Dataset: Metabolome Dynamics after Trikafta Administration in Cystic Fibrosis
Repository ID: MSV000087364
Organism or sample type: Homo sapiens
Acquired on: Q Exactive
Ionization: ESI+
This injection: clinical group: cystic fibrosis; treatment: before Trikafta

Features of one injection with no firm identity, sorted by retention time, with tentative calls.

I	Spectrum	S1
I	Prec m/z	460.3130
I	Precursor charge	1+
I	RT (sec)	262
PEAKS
460.313 ... 13 [precursor]
442.301 ... 14 [C21H40N5O5+]
241.191 ... 24 [C13H25N2O2+]
220.129 ... 66 [C8H18N3O4+]
203.103 ... 14 [C8H15N2O4+]
202.119 ... 88 [C8H16N3O3+]
184.108 ... 10 [C8H14N3O2+]
159.076 ... 18 [C6H11N2O3+]
119.082 ... 12 [C4H11N2O2+]
101.071 ... 100 [C4H9N2O+]
84.044 ... 14 [C4H6NO+]
74.060 ... 64 [C3H8NO+]
73.076 ... 14 [C3H9N2+]
56.050 ... 17 [C3H6N+]
Annotation: [M+H]+ of C21H41N5O6; a weak lead is CCCCCCCCC(=O)NC(CCN)C(=O)NC(C(=O)NC(CCN)C(=O)O)C(C)O or something close to it. Likely class: Polypeptides.
Possible structures for C21H41N5O6 [M+H]+ (probability): CCCCCCCCC(=O)NC(CCN)C(=O)NC(C(=O)NC(CCN)C(=O)O)C(C)O (66%); something else (34%)

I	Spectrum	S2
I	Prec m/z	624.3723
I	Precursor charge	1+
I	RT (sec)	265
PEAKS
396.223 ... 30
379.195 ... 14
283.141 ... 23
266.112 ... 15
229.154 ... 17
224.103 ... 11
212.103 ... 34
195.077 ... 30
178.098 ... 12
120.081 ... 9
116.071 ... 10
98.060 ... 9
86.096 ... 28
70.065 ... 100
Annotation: Fragments with one fitting formula: 120.081 C8H10N+, 116.071 C5H10NO2+, 98.060 C5H8NO+, 86.096 C5H12N+, 70.065 C4H8N+. Often a marker: 86.096 (leucine or isoleucine immonium), 70.065 (proline immonium); isomers are possible.

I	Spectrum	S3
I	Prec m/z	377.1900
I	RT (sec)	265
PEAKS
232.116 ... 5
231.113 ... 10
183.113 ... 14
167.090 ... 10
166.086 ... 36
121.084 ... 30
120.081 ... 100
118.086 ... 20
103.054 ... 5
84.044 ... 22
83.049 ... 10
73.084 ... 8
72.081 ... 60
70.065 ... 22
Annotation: Candidate ion formulas, none certain: C20H29N2O3S+, score 0.11. Fragments with one fitting formula: 120.081 C8H10N+, 118.086 C5H12NO2+, 84.044 C4H6NO+, 83.049 C5H7O+, 72.081 C4H10N+, 70.065 C4H8N+. Often a marker: 120.081 (phenylalanine immonium), 84.044 (glutamate or glutamine fragment), 70.065 (proline immonium); isomers are possible.
